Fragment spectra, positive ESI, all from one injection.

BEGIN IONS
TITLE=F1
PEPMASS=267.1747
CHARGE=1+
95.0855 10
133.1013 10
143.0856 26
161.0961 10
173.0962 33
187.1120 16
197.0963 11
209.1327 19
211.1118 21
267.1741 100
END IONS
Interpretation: Neutral losses: C4H8 to 211.1118. By mass alone: 143.0856 C11H11+, 133.1013 C10H13+, 95.0855 C7H11+. No confident formula. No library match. Eluted at 169 s.

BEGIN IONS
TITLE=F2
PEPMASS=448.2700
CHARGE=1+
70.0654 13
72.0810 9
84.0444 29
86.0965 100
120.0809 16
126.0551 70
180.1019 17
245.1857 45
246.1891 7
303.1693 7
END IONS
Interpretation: By mass alone: 120.0809 C8H10N+, 86.0965 C5H12N+, 84.0444 C4H6NO+, 72.0810 C4H10N+, 70.0654 C4H8N+. Often a marker: 120.0809 (phenylalanine immonium), 86.0965 (leucine or isoleucine immonium), 84.0444 (glutamate or glutamine fragment); isomers are possible. No confident formula. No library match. Eluted at 170 s.

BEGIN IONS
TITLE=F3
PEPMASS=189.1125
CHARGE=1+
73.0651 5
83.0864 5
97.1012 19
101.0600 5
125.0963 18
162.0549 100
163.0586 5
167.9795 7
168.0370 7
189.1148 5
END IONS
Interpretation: Ion C9H17O4+, likely [M+H]+ of C9H16O4; structure open. Much of the strong signal is not assigned to this ion. Eluted at 170 s.

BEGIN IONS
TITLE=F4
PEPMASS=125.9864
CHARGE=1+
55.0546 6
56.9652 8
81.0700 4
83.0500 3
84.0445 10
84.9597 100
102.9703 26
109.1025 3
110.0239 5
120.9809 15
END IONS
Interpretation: Likely calcium adduct ion: CaC3H4NO2+. Eluted at 170 s.

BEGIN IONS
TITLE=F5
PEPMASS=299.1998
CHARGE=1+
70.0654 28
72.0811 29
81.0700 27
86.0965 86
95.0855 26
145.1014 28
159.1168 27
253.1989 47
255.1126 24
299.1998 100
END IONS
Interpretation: By mass alone: 159.1168 C12H15+, 145.1014 C11H13+, 95.0855 C7H11+, 86.0965 C5H12N+, 81.0700 C6H9+, 72.0811 C4H10N+, 70.0654 C4H8N+. Often a marker: 86.0965 (leucine or isoleucine immonium), 70.0654 (proline immonium); isomers are possible. No confident formula. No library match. Eluted at 171 s.

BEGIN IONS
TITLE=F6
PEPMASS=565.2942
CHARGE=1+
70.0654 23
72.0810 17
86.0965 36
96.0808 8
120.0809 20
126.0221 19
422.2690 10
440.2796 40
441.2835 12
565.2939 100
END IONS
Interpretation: By mass alone: 120.0809 C8H10N+, 96.0808 C6H10N+, 86.0965 C5H12N+, 72.0810 C4H10N+, 70.0654 C4H8N+. Often a marker: 120.0809 (phenylalanine immonium), 86.0965 (leucine or isoleucine immonium), 70.0654 (proline immonium); isomers are possible. Tentative formulas, best first: C29H45N2O7S+ (97% of fragment height). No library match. Eluted at 171 s.

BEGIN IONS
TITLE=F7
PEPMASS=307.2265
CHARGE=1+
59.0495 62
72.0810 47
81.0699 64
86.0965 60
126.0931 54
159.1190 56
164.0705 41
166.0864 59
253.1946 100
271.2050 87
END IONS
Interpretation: Neutral losses: 2 H2O to 271.2050, 3 H2O to 253.1946. By mass alone: 86.0965 C5H12N+, 81.0699 C6H9+, 72.0810 C4H10N+, 59.0495 C3H7O+. Often a marker: 86.0965 (leucine or isoleucine immonium); isomers are possible. No confident formula. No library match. Eluted at 172 s.

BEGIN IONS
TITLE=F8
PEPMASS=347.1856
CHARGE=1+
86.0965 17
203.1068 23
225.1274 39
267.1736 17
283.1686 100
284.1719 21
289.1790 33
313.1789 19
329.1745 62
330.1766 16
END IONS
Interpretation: Neutral losses: H2O to 329.1745, CH2O2 + H2O to 283.1686. By mass alone: 86.0965 C5H12N+. Often a marker: 86.0965 (leucine or isoleucine immonium); isomers are possible. No confident formula. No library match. Eluted at 172 s.

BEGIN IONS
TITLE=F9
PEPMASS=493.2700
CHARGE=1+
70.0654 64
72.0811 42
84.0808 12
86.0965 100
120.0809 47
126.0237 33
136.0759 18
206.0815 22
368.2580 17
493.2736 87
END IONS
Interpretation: By mass alone: 120.0809 C8H10N+, 86.0965 C5H12N+, 84.0808 C5H10N+, 72.0811 C4H10N+, 70.0654 C4H8N+. Often a marker: 120.0809 (phenylalanine immonium), 86.0965 (leucine or isoleucine immonium), 70.0654 (proline immonium); isomers are possible. No confident formula. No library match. Eluted at 172 s.

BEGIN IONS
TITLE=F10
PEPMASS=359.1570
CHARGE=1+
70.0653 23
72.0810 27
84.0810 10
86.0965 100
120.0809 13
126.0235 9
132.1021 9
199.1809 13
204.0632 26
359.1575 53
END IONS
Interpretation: Ion formula probably C17H24N2NaO5+. A better scan would help confirm this. Eluted at 173 s.
Peaks: 359.1575: C17H24N2NaO5+ (precursor) | 204.0632: C9H11NNaO3+ | 132.1021: C6H14NO2+ | 120.0809: C8H10N+ | 86.0965: C5H12N+ | 84.0810: C5H10N+ | 72.0810: C4H10N+ | 70.0653: C4H8N+

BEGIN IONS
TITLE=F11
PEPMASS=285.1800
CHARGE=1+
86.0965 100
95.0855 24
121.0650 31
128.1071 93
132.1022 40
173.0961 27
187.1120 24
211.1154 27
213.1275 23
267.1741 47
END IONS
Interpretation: Ion formula probably C14H25N2O4+. Eluted at 173 s.
Peaks: 187.1120: C13H15O+ | 173.0961: C12H13O+ | 132.1022: C6H14NO2+ | 128.1071: C7H14NO+ | 121.0650: C8H9O+ | 95.0855: C7H11+ | 86.0965: C5H12N+

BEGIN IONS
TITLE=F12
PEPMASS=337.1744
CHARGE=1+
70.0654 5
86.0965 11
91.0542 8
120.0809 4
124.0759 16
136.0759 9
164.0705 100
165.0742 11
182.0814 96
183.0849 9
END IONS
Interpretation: Ion formula probably C17H25N2O5+. Another ion of the same compound would help confirm this. Eluted at 174 s.
Peaks: 182.0814: C9H12NO3+ | 164.0705: C9H10NO2+ | 136.0759: C8H10NO+ | 124.0759: C7H10NO+ | 91.0542: C7H7+ | 86.0965: C5H12N+ | 70.0654: C4H8N+

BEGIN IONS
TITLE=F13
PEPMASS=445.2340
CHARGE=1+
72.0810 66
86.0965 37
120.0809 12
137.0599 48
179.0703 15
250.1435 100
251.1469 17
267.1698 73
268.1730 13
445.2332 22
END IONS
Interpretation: [M+H]+ of C24H32N2O6; best candidate, uncertain: JBIR-94, COc1cc(CCC(=O)NCCCCNC(=O)CCc2ccc(O)c(OC)c2)ccc1O. Eluted at 174 s.
Candidates for C24H32N2O6 [M+H]+, with the chance of each: 62% JBIR-94, COc1cc(CCC(=O)NCCCCNC(=O)CCc2ccc(O)c(OC)c2)ccc1O | 3% COc1ccc(CCC(=O)NCCCCNC(=O)CCc2ccc(OC)c(O)c2)cc1O (in silico) | 35% none of these
Peaks: 445.2332: C24H33N2O6+ (precursor) | 267.1698: C14H23N2O3+ | 250.1435: C14H20NO3+ | 179.0703: C10H11O3+ | 137.0599: C8H9O2+ | 120.0809: C8H10N+ | 86.0965: C5H12N+ | 72.0810: C4H10N+

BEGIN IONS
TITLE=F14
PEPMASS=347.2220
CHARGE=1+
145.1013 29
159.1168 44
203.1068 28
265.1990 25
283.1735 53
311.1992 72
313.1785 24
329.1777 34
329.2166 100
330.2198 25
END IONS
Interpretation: Ion C21H31O4+, likely [M+H]+ of C21H30O4; structure open. Eluted at 175 s.
Peaks: 313.1785: C20H25O3+ | 311.1992: C21H27O2+ | 203.1068: C13H15O2+ | 159.1168: C12H15+ | 145.1013: C11H13+

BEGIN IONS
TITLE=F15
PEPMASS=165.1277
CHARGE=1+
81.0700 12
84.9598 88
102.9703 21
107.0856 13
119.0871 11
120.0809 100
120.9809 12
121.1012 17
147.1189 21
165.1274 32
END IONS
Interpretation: Neutral losses: C2H6O to 119.0871. By mass alone: 121.1012 C9H13+, 120.0809 C8H10N+, 107.0856 C8H11+, 81.0700 C6H9+. Often a marker: 120.0809 (phenylalanine immonium); isomers are possible. No confident formula. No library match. Eluted at 175 s.

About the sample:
Sample origin: Mus musculus
Acquired on: Q Exactive
Study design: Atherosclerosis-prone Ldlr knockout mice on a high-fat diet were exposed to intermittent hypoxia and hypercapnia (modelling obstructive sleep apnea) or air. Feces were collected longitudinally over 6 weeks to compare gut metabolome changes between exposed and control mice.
Material: feces
Time: age 12.5 weeks
Genotype: Ldlr knockout
Medium: high-fat diet
Treatment: air (control)
Method: RPLC positive mode Q Exactive
Health: healthy
Data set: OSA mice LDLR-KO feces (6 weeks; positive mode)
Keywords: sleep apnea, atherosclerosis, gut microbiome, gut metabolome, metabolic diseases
